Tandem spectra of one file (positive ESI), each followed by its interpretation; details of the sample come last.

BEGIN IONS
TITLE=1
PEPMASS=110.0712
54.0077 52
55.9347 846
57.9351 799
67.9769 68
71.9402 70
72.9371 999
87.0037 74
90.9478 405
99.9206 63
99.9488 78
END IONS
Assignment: The ion is C5H8N3+. This scan alone may not settle the call. Much of the strong signal is not assigned to this ion. Elutes at 14.5 min.

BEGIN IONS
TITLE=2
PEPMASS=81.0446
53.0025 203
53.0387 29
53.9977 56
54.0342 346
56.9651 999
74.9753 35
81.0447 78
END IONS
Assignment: Ion formula probably C4H5N2+. Much of the strong signal is not assigned to this ion. Elutes at 14.5 min.

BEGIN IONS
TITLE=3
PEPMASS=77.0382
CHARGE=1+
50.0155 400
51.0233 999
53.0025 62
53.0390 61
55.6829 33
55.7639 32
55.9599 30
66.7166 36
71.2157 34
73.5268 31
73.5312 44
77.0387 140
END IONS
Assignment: Ion formula probably C6H5+. Confidence 0.67. Elutes at 14.5 min.
Peaks: 77.0387 C6H5+ precursor | 51.0233 C4H3+ (loss of C2H2) | 50.0155 C4H2+•
Ranked candidates for C6H6O [M+H-H2O]+: 0.39 Phenol, Oc1ccccc1 | 0.61 something else

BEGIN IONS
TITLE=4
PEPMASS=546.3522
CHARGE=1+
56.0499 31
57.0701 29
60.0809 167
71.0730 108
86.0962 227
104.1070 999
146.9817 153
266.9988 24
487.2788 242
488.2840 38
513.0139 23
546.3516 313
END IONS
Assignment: C26H54NNaO7P+; most likely C26H54NO7P as [M+Na]+. No structure assigned. Confidence 1.00. Elutes at 14.5 min.
Peaks: 546.3516 C26H54NNaO7P+ precursor | 487.2788 C23H45NaO7P+ (loss of C3H9N) | 146.9817 C2H5NaO4P+ | 104.1070 C5H14NO+ | 86.0962 C5H12N+ | 60.0809 C3H10N+

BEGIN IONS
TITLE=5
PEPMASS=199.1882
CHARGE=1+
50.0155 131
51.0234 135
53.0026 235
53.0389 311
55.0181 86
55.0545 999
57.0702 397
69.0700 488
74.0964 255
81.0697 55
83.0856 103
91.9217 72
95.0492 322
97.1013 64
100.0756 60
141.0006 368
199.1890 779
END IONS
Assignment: C12H24NO+; most likely C12H23NO as [M+H]+. No structure assigned. The selected precursor is its M+1 isotope peak. Confidence 0.92. Elutes at 14.5 min.

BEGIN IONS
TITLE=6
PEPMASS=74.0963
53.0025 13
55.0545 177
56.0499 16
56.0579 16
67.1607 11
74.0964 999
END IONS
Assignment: Ion formula probably C4H12N+. Elutes at 14.5 min.

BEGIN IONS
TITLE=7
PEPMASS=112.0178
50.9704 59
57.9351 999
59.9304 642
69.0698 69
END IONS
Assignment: Reads as inorganic or metal-containing ion. Confidence 0.65. Elutes at 14.6 min.

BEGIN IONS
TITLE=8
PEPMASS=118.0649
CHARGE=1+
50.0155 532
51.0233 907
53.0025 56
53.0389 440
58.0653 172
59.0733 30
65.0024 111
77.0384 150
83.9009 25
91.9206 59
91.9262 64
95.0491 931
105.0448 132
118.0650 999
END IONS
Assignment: The ion is C8H8N+. Confidence 0.99. Elutes at 14.6 min.
Peaks: 118.0650 C8H8N+ precursor | 77.0384 C6H5+ (loss of C2H3N) | 53.0389 C4H5+ (loss of C4H3N) | 51.0233 C4H3+ (loss of C4H5N) | 50.0155 C4H2+•

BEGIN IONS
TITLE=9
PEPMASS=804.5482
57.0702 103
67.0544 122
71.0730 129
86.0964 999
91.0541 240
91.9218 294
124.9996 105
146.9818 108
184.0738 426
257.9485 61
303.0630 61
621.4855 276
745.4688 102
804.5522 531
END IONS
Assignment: Tentatively the lipid PC 38:7 (C46H78NO8P, [M+H]+). This scan alone may not settle the call. Confidence 0.67. Elutes at 14.6 min.
Peaks: 804.5522 C46H79NO8P+ precursor | 303.0630 C12H16O7P+ | 184.0738 C5H15NO4P+ | 124.9996 C2H6O4P+ | 91.0541 C7H7+ | 86.0964 C5H12N+ | 67.0544 C5H7+ | 57.0702 C4H9+

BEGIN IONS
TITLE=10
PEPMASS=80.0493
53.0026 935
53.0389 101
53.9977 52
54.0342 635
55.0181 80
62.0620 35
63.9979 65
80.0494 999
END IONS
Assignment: The ion is C5H6N+. Elutes at 14.6 min.

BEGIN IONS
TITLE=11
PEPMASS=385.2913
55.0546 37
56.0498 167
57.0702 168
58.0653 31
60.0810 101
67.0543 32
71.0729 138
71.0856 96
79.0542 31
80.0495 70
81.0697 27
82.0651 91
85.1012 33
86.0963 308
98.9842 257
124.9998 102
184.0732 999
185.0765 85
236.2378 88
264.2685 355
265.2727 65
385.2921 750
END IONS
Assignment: Fragments with one fitting formula: 86.0963 C5H12N+, 82.0651 C5H8N+, 80.0495 C5H6N+, 71.0856 C5H11+, 60.0810 C3H10N+, 57.0702 C4H9+, 56.0498 C3H6N+. Elutes at 14.6 min.

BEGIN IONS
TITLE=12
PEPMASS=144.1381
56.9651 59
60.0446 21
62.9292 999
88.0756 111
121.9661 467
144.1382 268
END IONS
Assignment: Ion formula probably C8H18NO+. This spectrum alone may not be enough to confirm it. Much of the strong signal is not assigned to this ion. Elutes at 14.6 min.

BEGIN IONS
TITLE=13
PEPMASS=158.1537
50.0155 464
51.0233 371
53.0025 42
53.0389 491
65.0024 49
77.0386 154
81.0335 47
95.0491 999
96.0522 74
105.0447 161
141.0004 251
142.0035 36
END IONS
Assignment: Not annotated. Elutes at 14.6 min.

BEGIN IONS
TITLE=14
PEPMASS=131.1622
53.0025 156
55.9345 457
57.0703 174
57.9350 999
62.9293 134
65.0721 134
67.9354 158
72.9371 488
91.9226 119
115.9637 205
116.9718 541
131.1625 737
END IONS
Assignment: Reads as inorganic or metal-containing ion. Confidence 0.80. Elutes at 14.6 min.

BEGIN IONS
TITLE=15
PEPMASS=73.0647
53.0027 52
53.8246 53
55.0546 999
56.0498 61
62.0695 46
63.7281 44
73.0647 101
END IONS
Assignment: C4H9O+; most likely C4H8O as [M+H]+. No structure assigned. Confidence 0.97. Elutes at 14.6 min.
Peaks: 73.0647 C4H9O+ precursor | 55.0546 C4H7+ (loss of H2O)
Ranked candidates for C4H8O [M+H]+: 0.23 Butanone, CCC(C)=O | 0.13 2-methylpropanal, CC(C)C=O | 0.07 Tetrahydrofuran, C1CCOC1 | 0.06 3-Buten-1-ol, C=CCCO | 0.03 Cyclobutanol, OC1CCC1 | 0.48 something else

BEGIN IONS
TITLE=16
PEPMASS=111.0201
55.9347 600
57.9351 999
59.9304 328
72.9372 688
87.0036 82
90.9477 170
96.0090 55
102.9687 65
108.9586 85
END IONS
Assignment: Reads as inorganic or metal-containing ion. Confidence 0.80. Elutes at 14.6 min.

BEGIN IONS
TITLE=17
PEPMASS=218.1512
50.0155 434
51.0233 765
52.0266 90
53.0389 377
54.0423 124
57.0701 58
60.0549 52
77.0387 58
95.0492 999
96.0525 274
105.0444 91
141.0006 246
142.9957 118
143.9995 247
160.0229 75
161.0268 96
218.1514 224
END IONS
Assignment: Fragments with one fitting formula: 95.0492 C6H7O+, 57.0701 C4H9+, 53.0389 C4H5+, 51.0233 C4H3+. Elutes at 14.6 min.

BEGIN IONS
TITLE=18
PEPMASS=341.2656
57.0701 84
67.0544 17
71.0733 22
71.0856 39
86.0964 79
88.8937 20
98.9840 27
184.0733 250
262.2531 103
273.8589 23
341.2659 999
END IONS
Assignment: Fragments with one fitting formula: 86.0964 C5H12N+, 71.0856 C5H11+, 67.0544 C5H7+, 57.0701 C4H9+. Elutes at 14.7 min.

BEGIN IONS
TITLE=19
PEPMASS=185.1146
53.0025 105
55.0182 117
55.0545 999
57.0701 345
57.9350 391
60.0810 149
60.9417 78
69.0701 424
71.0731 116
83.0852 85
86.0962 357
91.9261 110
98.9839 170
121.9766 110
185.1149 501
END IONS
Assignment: Fragments with one fitting formula: 60.0810 C3H10N+, 57.0701 C4H9+. Elutes at 14.7 min.

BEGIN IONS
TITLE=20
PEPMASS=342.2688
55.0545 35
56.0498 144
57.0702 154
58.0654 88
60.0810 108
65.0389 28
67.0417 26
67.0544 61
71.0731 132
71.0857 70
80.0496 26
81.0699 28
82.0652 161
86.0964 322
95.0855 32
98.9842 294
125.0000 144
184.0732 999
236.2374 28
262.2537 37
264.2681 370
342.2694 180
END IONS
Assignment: Fragments with one fitting formula: 86.0964 C5H12N+, 82.0652 C5H8N+, 71.0857 C5H11+, 67.0544 C5H7+, 60.0810 C3H10N+, 58.0654 C3H8N+, 57.0702 C4H9+, 56.0498 C3H6N+. Elutes at 14.7 min.

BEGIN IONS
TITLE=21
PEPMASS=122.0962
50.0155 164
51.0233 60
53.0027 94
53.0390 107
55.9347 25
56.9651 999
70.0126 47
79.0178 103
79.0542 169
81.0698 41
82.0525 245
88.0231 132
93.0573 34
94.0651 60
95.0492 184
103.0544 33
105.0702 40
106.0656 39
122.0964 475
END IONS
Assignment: The ion is C8H12N+. Much of the strong signal is not assigned to this ion. Elutes at 14.7 min.

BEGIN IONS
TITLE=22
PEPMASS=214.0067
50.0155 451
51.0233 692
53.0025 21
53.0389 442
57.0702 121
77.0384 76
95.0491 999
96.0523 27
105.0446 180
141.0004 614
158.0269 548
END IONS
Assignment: Unknown. Elutes at 14.7 min.

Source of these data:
Organism: Homo sapiens
Instrument: Q Exactive
Material: plasma
Clinical group: first episode psychosis
Data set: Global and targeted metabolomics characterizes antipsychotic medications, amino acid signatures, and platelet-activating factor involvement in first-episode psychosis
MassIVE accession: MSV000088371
